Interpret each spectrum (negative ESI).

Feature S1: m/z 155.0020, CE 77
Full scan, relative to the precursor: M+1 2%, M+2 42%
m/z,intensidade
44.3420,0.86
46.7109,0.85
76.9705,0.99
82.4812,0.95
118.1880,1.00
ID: Tentative composition C3H7O5S-. This scan alone may not settle the call. Much of the strong signal is not assigned to this ion. Observed at 838 s.

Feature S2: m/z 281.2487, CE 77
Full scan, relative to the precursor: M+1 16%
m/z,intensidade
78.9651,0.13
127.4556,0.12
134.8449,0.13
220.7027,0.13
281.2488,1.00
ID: Ion formula C18H33O2-; adduct and structure open. This scan alone may not settle the call. Observed at 837 s.

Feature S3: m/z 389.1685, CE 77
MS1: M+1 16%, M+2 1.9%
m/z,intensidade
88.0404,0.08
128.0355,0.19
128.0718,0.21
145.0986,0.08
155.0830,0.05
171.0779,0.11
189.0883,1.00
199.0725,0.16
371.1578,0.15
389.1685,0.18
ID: Likely alanyl-gamma-glutamyl-meso-diaminopimelic acid, CC(N)C(=O)NC(CCC(=O)NC(CCCC(N)C(=O)O)C(=O)O)C(=O)O or a close isomer (C15H26N4O8, [M-H]-). Confidence 0.74. Observed at 839 s.
Peak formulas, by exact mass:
- m/z 88.0404 C3H6NO2-
- m/z 128.0355 C5H6NO3-
- m/z 128.0718 C6H10NO2-
- m/z 145.0986 C6H13N2O2-
- m/z 155.0830 C7H11N2O2-
- m/z 171.0779 C7H11N2O3-
- m/z 189.0883 C7H13N2O4-
- m/z 199.0725 C8H11N2O4-
- m/z 371.1578 C15H23N4O7- (H2O lost)
- m/z 389.1685 precursor
Structure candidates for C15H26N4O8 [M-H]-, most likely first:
- alanyl-gamma-glutamyl-meso-diaminopimelic acid, CC(N)C(=O)NC(CCC(=O)NC(CCCC(N)C(=O)O)C(=O)O)C(=O)O 0.74
- CC(N)C(=O)NC(CCC(=O)O)C(=O)NC(CCCC(N)C(=O)O)C(=O)O 0.05
- other 0.21

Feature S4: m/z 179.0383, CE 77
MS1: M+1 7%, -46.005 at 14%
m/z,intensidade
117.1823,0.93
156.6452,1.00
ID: Tentative composition C6H11O4S-. This scan alone may not settle the call. Much of the strong signal is not assigned to this ion. Observed at 837 s.

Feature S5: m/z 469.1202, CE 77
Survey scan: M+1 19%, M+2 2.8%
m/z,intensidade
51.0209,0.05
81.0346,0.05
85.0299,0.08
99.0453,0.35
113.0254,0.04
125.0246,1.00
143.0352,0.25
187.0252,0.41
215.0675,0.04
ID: Likely formula C17H26O15 ([M-H]-, ion C17H25O15-). Confidence 0.74. Observed at 838 s.
Peak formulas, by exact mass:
- m/z 81.0346 C5H5O-
- m/z 85.0299 C4H5O2-
- m/z 99.0453 C5H7O2-
- m/z 113.0254 C5H5O3-
- m/z 125.0246 C6H5O3-
- m/z 143.0352 C6H7O4-
- m/z 187.0252 C7H7O6-

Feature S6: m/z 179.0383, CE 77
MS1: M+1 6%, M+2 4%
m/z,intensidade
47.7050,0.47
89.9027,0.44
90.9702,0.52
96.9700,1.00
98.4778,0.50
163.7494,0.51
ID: Tentative composition C6H11O4S-. This scan alone may not settle the call. Much of the strong signal is not assigned to this ion. Observed at 833 s.

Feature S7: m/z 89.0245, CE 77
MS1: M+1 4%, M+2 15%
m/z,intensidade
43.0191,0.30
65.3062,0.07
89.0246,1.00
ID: Ion formula C3H5O3-; adduct and structure open. This scan alone may not settle the call. Confidence 0.98. Observed at 836 s.
Peak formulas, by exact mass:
- m/z 43.0191 C2H3O- (CH2O2 lost)
- m/z 89.0246 precursor

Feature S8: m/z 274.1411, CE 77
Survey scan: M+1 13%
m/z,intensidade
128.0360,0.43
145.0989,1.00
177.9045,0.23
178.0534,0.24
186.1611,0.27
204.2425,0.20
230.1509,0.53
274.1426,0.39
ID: [M-H]- of C11H21N3O5; a weak lead is lysylglutamic acid, NCCCCC(N)C(=O)NC(CCC(=O)O)C(=O)O or something close to it. Likely class: Carboxylic acids and derivatives. Confidence 0.66. Observed at 834 s.
Peak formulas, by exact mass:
- m/z 128.0360 C5H6NO3-
- m/z 145.0989 C6H13N2O2-
- m/z 186.1611 C9H20N3O- (C2O4 lost)
- m/z 230.1509 C10H20N3O3- (CO2 lost)
- m/z 274.1426 precursor
Structure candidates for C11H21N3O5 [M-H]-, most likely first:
- lysylglutamic acid, NCCCCC(N)C(=O)NC(CCC(=O)O)C(=O)O 0.66
- gamma-Glutamyllysine, NCCCCC(NC(=O)CCC(N)C(=O)O)C(=O)O 0.03
- other 0.31

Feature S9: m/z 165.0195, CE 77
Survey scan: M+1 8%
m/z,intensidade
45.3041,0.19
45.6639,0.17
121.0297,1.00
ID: Likely formula C8H6O4 ([M-H]-, ion C8H5O4-). This scan alone may not settle the call. Confidence 0.90. Observed at 843 s.
Peak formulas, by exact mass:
- m/z 121.0297 C7H5O2- (CO2 lost)

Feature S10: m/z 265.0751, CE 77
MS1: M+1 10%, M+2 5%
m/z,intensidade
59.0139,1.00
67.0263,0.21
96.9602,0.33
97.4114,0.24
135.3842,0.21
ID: Tentative composition C10H17O6S-. Confidence 0.76. Observed at 833 s.
Peak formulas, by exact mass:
- m/z 59.0139 C2H3O2-
- m/z 96.9602 HO4S-

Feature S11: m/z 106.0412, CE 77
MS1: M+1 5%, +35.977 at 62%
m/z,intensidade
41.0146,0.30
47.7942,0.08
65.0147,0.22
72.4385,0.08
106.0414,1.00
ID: Likely formula C5H5N3 ([M-H]-, ion C5H4N3-). Confidence 0.89. Observed at 833 s.
Peak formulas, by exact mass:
- m/z 65.0147 C3HN2- (C2H3N lost)
- m/z 106.0414 precursor
Structure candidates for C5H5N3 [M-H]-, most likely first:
- 5-ethynyl-1H-imidazol-2-amine, C#Cc1cnc(N)[nH]1 0.10
- CC(CC#N)=NC#N (in silico) 0.04
- other 0.86

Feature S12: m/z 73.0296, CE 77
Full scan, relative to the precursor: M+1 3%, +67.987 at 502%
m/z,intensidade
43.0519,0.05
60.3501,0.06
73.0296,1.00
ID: Ion formula C3H5O2-; adduct and structure open. This scan alone may not settle the call. Observed at 834 s.

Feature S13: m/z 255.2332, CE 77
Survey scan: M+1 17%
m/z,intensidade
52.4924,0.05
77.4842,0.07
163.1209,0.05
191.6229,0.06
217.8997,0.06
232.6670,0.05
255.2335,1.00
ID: Ion formula C16H31O2-; adduct and structure open. This scan alone may not settle the call. Observed at 834 s.

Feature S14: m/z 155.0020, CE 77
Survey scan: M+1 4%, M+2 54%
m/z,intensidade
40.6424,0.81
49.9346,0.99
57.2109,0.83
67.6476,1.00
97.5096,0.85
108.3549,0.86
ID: Tentative composition C3H7O5S-. This scan alone may not settle the call. Much of the strong signal is not assigned to this ion. Observed at 834 s.

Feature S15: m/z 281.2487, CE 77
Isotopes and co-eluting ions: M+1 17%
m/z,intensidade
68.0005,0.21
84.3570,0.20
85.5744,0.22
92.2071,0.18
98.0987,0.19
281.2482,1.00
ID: Ion formula C18H33O2-; adduct and structure open. This scan alone may not settle the call. Much of the strong signal is not assigned to this ion. Observed at 833 s.

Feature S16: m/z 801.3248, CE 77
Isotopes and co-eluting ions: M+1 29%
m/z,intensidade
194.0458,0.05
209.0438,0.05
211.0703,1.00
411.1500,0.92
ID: Tentative composition C30H50N8NaO16-. This ion alone may not settle the call. Confidence 0.79. Observed at 841 s.

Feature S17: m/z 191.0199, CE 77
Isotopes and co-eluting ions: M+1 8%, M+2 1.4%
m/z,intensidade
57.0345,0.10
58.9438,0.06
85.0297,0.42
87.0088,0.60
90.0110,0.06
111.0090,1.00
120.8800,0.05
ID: Likely Citric acid, O=C(O)CC(O)(CC(=O)O)C(=O)O or a close isomer (C6H8O7, [M-H]-). Likely class: Carboxylic acids and derivatives. Confidence 0.78. Observed at 841 s.
Peak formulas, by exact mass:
- m/z 57.0345 C3H5O-
- m/z 85.0297 C4H5O2-
- m/z 87.0088 C3H3O3-
- m/z 111.0090 C5H3O3- (CH4O4 lost)
Structure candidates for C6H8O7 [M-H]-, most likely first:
- Citric acid, O=C(O)CC(O)(CC(=O)O)C(=O)O 0.46
- other 0.54

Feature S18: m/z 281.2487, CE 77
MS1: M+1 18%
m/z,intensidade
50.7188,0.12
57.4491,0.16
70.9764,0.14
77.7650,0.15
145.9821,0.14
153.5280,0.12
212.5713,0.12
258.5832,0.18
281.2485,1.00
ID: Ion formula C18H33O2-; adduct and structure open. This scan alone may not settle the call. Much of the strong signal is not assigned to this ion. Observed at 841 s.

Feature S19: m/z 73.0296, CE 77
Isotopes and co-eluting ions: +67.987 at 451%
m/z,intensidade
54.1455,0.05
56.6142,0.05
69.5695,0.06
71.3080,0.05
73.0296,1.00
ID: Tentative composition C3H5O2-. This scan alone may not settle the call. Observed at 838 s.

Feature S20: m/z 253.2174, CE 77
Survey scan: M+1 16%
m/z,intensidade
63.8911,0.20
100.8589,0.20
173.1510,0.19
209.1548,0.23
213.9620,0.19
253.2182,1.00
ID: Likely formula C16H30O2 ([M-H]-, ion C16H29O2-). Observed at 841 s.

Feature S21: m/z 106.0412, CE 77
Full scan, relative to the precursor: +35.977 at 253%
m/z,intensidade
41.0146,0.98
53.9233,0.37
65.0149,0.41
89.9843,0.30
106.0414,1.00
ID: Likely formula C5H5N3 ([M-H]-, ion C5H4N3-). Confidence 0.89. Observed at 837 s.
Peak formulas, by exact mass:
- m/z 65.0149 C3HN2- (C2H3N lost)
- m/z 106.0414 precursor

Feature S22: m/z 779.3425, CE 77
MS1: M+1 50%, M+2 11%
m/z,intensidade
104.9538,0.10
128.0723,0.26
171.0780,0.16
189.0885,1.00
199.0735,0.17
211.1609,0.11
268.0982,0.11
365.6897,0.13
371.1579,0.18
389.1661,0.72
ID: Tentative composition C30H51N8O16-. Confidence 0.81. Observed at 838 s.
Peak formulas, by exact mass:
- m/z 128.0723 C6H10NO2-
- m/z 171.0780 C7H11N2O3-
- m/z 189.0885 C7H13N2O4-
- m/z 268.0982 C16H14NO3-

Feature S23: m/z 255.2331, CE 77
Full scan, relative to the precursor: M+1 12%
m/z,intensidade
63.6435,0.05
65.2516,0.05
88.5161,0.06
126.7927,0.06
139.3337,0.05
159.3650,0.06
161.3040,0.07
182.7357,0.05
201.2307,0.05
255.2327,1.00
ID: Ion formula C16H31O2-; adduct and structure open. This scan alone may not settle the call. Observed at 842 s.

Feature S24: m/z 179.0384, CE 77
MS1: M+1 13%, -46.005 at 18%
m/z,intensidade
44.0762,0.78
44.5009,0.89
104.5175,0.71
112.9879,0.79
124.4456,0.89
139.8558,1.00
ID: Tentative composition C6H11O4S-. This scan alone may not settle the call. Much of the strong signal is not assigned to this ion. Observed at 841 s.

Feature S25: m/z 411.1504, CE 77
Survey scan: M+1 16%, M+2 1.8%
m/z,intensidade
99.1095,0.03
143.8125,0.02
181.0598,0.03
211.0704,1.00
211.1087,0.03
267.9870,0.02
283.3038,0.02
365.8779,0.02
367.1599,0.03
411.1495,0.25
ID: Likely alanyl-gamma-glutamyl-meso-diaminopimelic acid, CC(N)C(=O)NC(CCC(=O)NC(CCCC(N)C(=O)O)C(=O)O)C(=O)O or a close isomer (C15H26N4O8, [M+Na-2H]-). This ion alone may not settle the call. Confidence 0.70. Observed at 838 s.
Peak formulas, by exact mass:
- m/z 211.0704 C7H12N2NaO4-
- m/z 411.1495 precursor

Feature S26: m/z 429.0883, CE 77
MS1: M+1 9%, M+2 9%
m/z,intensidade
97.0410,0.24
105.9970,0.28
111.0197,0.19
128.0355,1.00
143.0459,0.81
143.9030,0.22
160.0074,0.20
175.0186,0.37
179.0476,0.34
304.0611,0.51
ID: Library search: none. No confident formula. Observed at 832 s.

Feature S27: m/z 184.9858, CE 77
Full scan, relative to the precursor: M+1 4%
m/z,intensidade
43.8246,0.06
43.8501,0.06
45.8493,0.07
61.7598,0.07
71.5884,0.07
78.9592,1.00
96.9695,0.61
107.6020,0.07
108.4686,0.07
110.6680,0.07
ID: [M-H]- of C3H7O7P; best candidate, uncertain: 3-phosphoglyceric acid, O=C(O)C(O)COP(=O)(O)O. Confidence 0.59. Observed at 843 s.
Peak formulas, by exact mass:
- m/z 78.9592 O3P-
- m/z 96.9695 H2O4P- (C3H4O3 lost)
Structure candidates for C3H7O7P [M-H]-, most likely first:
- 3-phosphoglyceric acid, O=C(O)C(O)COP(=O)(O)O 0.59
- 2-phosphoglyceric acid, O=C(O)C(CO)OP(=O)(O)O 0.22
- phosphono 2,3-dihydroxypropanoate, O=C(OP(=O)(O)O)C(O)CO 0.03
- other 0.16

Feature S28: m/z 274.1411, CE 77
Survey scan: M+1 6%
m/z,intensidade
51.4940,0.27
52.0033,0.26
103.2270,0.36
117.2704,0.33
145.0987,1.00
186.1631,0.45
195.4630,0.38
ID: Likely formula C11H21N3O5 ([M-H]-, ion C11H20N3O5-). Much of the strong signal is not assigned to this ion. Observed at 838 s.

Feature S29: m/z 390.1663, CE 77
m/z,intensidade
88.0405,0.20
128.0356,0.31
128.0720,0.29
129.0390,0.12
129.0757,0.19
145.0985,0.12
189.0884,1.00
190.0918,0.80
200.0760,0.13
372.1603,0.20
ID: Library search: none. No confident formula. Observed at 838 s.

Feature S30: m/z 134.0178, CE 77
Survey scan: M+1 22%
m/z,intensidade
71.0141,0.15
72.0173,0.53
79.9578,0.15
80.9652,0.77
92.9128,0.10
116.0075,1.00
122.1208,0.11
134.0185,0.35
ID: Ion formula C4H5O5-; adduct and structure open. The selected precursor is its M+1 isotope peak. Observed at 843 s.

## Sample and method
Sample origin: Escherichia coli
Acquired on: Thermo Orbitrap Exploris 240
Preparation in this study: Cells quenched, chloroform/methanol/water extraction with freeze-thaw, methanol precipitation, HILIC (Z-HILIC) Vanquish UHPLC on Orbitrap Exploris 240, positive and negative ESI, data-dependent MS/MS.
Strain: clinical isolate
Material: bacterial cell pellet
Time: 2 h
Dose: 4x MIC
Study: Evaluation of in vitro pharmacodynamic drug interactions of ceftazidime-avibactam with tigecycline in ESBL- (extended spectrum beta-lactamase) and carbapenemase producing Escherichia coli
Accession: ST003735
